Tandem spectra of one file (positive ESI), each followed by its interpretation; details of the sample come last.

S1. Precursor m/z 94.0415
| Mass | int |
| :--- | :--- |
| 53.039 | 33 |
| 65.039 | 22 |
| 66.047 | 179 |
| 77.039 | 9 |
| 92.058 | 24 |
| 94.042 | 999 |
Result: Mass differences fit CO to 66.047. By mass alone: 77.039 C6H5+, 65.039 C5H5+, 53.039 C4H5+. No confident formula. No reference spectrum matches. Eluted at 9.7 min.

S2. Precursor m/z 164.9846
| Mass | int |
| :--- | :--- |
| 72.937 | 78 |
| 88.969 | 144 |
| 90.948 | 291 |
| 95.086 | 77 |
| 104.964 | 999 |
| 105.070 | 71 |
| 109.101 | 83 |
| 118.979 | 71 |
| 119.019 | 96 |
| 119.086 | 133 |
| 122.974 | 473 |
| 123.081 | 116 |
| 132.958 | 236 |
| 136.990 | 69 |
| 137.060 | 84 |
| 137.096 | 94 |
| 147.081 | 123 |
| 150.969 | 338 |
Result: Reads as iron adduct ion (FeC3H9O4+). Confidence 0.97. Eluted at 10.1 min.

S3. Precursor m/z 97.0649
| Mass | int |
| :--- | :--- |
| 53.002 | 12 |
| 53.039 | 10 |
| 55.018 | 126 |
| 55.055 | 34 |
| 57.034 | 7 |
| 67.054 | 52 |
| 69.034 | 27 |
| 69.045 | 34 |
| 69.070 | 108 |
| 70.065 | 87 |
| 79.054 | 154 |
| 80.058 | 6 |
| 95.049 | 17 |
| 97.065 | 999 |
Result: Mass differences fit H2O to 79.054, CO to 69.070, CH2O to 67.054, C3H6 to 55.018. By mass alone: 95.049 C6H7O+, 79.054 C6H7+, 69.070 C5H9+, 69.045 C3H5N2+, 69.034 C4H5O+, 67.054 C5H7+, 55.055 C4H7+, 55.018 C3H3O+. No confident formula. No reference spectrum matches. Eluted at 9.8 min.

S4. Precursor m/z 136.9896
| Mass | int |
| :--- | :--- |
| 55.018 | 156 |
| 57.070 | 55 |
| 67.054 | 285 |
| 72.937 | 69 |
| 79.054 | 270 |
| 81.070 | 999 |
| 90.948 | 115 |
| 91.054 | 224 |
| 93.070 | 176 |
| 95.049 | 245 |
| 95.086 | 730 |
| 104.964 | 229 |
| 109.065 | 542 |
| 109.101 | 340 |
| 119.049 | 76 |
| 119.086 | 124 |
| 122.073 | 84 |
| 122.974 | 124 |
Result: Reads as iron adduct ion (FeC2H9O3+). This scan alone may not settle the call. Confidence 0.95. Eluted at 10.0 min.

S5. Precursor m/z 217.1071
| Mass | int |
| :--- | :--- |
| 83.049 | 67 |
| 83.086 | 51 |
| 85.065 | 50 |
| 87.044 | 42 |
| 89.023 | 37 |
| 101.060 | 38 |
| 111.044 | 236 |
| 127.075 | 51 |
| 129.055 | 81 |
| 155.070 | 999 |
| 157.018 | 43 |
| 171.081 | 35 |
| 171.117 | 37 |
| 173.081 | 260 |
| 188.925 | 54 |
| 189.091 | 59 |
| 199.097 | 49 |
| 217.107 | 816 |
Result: [M+H]+ of C10H16O5; a weak lead is Lactone G (AA-DEG), O=C1CCCCC(=O)OCCOCCO1 or something close to it. Confidence 0.60. Eluted at 10.0 min.
Structure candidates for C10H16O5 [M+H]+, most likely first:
  0.46 Lactone G (AA-DEG), O=C1CCCCC(=O)OCCOCCO1
  0.54 something else

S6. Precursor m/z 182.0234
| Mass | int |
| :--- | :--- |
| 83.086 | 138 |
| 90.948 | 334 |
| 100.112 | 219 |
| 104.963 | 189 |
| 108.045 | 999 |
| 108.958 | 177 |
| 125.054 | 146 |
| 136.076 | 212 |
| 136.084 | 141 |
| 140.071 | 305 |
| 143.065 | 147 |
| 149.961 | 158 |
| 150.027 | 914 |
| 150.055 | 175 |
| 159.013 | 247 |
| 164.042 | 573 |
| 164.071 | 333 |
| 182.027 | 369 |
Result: Reads as iron adduct ion (FeC4H14O4+). This scan alone may not settle the call. Confidence 0.88. Eluted at 9.8 min.

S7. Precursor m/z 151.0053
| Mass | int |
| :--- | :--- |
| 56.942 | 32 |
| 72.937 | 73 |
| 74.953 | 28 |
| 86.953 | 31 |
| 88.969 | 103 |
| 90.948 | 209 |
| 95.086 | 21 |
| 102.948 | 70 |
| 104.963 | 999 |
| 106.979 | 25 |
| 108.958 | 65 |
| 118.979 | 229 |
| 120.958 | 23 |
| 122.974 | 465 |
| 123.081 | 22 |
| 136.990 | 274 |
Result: Likely inorganic or metal-containing ion. Confidence 0.80. Eluted at 9.9 min.

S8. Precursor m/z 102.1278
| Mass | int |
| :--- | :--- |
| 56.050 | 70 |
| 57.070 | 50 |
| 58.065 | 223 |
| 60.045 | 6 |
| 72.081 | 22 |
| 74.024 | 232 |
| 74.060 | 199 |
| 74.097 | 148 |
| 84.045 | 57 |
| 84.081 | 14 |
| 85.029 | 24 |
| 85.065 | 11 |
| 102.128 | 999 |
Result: Mass differences fit C2H4 to 74.097, C2H7N to 57.070. Likely formula C6H15N ([M+H]+, ion C6H16N+). Eluted at 9.9 min.

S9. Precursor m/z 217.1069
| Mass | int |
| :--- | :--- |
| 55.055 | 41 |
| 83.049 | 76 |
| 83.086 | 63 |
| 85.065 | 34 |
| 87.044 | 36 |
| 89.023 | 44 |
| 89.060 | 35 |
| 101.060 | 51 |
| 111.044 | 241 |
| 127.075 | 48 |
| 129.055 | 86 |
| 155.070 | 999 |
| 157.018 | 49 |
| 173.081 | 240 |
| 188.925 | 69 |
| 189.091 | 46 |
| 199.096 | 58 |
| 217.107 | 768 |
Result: [M+H]+ of C10H16O5; a weak lead is Lactone G (AA-DEG), O=C1CCCCC(=O)OCCOCCO1 or something close to it. Confidence 0.60. Eluted at 9.9 min.
Structure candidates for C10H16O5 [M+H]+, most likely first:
  0.46 Lactone G (AA-DEG), O=C1CCCCC(=O)OCCOCCO1
  0.54 something else

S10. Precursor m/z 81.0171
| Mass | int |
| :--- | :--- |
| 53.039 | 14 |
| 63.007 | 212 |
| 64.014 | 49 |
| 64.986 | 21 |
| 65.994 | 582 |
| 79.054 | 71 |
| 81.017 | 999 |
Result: Mass differences fit H2O to 63.007. No confident formula. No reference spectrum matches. Eluted at 9.9 min.

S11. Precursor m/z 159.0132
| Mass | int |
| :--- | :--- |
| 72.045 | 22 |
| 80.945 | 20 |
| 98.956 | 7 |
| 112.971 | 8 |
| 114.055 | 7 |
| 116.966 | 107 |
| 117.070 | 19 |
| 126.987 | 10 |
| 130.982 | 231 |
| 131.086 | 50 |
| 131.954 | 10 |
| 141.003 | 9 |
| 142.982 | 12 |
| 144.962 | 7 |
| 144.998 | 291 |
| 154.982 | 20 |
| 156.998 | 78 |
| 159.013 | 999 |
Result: Mass differences fit C2H4 to 130.982, C3H6 to 116.966. No confident formula. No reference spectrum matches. Eluted at 9.6 min.

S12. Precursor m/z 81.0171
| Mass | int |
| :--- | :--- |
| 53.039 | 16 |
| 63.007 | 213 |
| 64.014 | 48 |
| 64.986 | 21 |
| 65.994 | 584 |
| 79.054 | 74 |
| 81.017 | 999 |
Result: Mass differences fit H2O to 63.007. No confident formula. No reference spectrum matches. Eluted at 9.7 min.

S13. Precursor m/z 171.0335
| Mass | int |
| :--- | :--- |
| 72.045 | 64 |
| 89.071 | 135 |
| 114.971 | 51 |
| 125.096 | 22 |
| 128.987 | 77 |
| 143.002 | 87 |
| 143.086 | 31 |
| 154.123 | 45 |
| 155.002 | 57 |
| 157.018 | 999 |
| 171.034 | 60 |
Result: Reads as calcium adduct ion (CaC7H10NNa+). Confidence 0.72. Eluted at 9.8 min.

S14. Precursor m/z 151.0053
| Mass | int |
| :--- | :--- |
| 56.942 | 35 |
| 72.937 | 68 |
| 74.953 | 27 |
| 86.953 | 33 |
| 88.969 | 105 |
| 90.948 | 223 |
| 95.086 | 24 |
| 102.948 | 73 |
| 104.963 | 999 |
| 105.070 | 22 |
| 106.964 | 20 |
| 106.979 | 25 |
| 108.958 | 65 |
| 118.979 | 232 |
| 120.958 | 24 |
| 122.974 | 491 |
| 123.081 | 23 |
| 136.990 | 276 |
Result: Likely inorganic or metal-containing ion. Confidence 0.80. Eluted at 9.7 min.

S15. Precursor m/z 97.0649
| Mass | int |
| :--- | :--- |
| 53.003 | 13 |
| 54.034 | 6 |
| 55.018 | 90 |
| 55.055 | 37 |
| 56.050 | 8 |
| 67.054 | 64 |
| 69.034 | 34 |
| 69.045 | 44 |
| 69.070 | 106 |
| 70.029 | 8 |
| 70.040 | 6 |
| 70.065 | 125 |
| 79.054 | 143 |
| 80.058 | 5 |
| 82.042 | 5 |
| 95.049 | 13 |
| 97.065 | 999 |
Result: Mass differences fit H2O to 79.054, CO to 69.070, CH2O to 67.054, C3H6 to 55.018. By mass alone: 95.049 C6H7O+, 79.054 C6H7+, 69.070 C5H9+, 69.045 C3H5N2+, 69.034 C4H5O+, 67.054 C5H7+, 55.055 C4H7+, 55.018 C3H3O+. No confident formula. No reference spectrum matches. Eluted at 9.6 min.

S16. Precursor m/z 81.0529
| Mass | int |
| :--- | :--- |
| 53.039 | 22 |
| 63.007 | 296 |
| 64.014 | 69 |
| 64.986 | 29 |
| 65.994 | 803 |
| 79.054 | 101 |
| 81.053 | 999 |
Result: Best ion formula, uncertain: C5H6N+. The selected precursor is its M+1 isotope peak. Eluted at 9.7 min.

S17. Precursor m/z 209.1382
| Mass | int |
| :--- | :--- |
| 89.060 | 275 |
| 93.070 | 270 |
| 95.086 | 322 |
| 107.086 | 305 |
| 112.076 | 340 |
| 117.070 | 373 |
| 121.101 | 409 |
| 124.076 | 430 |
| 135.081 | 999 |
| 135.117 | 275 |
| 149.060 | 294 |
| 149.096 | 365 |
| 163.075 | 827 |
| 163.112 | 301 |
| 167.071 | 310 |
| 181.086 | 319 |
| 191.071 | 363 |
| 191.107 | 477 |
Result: Best ion formula, uncertain: C9H21O5+. This scan alone may not settle the call. Eluted at 10.1 min.

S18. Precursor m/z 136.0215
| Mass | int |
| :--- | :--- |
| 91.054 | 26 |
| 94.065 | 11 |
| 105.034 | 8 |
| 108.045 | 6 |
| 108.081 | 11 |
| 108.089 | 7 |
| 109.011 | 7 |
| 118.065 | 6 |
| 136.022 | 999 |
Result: Mass differences fit HCN to 109.011. Best ion formula, uncertain: C7H6NS+. Eluted at 9.8 min.

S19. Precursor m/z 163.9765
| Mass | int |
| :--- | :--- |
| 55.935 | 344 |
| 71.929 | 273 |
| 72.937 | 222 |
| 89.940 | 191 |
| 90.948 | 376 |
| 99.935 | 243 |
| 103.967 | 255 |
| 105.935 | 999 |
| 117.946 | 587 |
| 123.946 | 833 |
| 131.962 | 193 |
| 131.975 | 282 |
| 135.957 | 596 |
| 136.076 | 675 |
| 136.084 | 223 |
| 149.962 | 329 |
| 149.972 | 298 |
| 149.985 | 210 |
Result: Likely inorganic or metal-containing ion. Confidence 0.80. Eluted at 10.1 min.

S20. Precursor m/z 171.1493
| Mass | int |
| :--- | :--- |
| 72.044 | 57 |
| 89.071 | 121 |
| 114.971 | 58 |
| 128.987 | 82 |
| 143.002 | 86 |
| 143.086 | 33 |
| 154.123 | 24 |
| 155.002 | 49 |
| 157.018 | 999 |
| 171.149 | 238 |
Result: Best ion formula, uncertain: C9H19N2O+. Some main peaks are unassigned, so the spectrum may be mixed. Eluted at 9.7 min.

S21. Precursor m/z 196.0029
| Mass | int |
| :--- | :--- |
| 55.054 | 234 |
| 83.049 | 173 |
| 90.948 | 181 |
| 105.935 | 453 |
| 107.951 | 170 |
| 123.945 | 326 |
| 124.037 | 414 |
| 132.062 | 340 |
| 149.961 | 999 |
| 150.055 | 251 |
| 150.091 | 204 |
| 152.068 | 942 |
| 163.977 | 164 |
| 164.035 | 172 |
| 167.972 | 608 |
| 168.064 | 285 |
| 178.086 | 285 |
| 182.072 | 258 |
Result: Reads as iron adduct ion (FeC4H12O5+). This scan alone may not settle the call. Confidence 0.95. Eluted at 9.7 min.

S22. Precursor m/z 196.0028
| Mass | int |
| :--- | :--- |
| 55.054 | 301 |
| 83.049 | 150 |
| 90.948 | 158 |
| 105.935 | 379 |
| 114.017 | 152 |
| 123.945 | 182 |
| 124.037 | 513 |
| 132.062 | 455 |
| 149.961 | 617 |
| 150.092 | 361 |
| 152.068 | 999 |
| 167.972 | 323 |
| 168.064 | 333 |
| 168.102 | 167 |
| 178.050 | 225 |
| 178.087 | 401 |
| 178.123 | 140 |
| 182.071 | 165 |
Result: Reads as iron adduct ion (FeC4H12O5+). This scan alone may not settle the call. Confidence 0.95. Eluted at 10.1 min.

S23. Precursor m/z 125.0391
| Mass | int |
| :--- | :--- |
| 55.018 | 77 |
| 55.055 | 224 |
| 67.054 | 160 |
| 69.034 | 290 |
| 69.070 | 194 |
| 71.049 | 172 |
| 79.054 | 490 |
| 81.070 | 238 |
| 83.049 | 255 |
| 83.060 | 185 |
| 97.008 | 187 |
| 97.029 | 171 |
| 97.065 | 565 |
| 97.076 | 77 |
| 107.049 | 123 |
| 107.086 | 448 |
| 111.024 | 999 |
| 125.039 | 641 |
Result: Mass differences fit C2H4 to 97.008. No confident formula. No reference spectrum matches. Eluted at 9.8 min.

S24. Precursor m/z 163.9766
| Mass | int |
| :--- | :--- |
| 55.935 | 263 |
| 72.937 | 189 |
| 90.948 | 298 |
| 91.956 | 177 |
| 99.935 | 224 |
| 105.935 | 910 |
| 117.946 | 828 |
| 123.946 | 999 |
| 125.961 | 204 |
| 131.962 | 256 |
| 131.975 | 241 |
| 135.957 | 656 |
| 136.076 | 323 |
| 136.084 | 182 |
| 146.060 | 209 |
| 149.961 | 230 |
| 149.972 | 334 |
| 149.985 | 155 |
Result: Likely inorganic or metal-containing ion. Confidence 0.80. Eluted at 9.7 min.

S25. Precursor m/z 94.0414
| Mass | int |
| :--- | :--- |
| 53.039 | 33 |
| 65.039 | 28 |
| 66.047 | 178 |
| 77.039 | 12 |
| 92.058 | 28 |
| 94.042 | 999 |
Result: Mass differences fit CO to 66.047. By mass alone: 77.039 C6H5+, 65.039 C5H5+, 53.039 C4H5+. No confident formula. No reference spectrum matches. Eluted at 9.8 min.

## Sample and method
Instrument: Q Exactive HF
Preparation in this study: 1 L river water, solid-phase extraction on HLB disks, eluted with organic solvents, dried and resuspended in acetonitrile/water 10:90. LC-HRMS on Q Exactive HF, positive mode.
Setting: river, Luxembourg monitoring
Material: river surface water
Extract: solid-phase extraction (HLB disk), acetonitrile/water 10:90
Method: LC-HRMS Q Exactive HF, positive mode
Study: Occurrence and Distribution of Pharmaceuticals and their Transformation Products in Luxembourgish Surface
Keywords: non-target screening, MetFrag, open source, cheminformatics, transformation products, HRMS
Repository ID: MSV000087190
